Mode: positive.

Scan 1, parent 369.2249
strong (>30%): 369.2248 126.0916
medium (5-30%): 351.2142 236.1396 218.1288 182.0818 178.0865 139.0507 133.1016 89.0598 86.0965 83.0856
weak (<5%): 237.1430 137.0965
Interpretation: Losses from the precursor: H2O to 351.2142. Ranked ion formulas (unconfirmed): C16H29N6O4+ 0.79. The first would be C16H28N6O4 as [M+H]+. Under C16H29N6O4+: fragments: 351.2142 C16H27N6O3+, 236.1396 C12H18N3O2+, 218.1288 C12H16N3O+, 182.0818 C9H12NO3+, 178.0865 C10H12NO2+, 139.0507 C6H7N2O2+, 137.0965 C9H13O+, 133.1016 C10H13+, 126.0916 C7H12NO+, 86.0965 C5H12N+, 83.0856 C6H11+. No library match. RT 2.8 min.

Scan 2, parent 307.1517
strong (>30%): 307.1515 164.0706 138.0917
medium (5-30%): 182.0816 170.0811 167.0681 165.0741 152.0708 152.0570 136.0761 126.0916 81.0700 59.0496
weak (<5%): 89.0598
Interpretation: Ion formula C15H24NaO5+; adduct and structure open. A better scan would help confirm this. Much of the strong signal is not assigned to this ion. RT 2.8 min.

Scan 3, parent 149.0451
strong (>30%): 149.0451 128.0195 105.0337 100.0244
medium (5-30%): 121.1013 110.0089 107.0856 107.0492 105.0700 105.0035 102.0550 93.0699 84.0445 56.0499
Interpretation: By mass alone: 84.0445 C4H6NO+, 56.0499 C3H6N+. Possible markers: 84.0445 (glutamate or glutamine fragment). No formula scored well. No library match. RT 2.8 min.
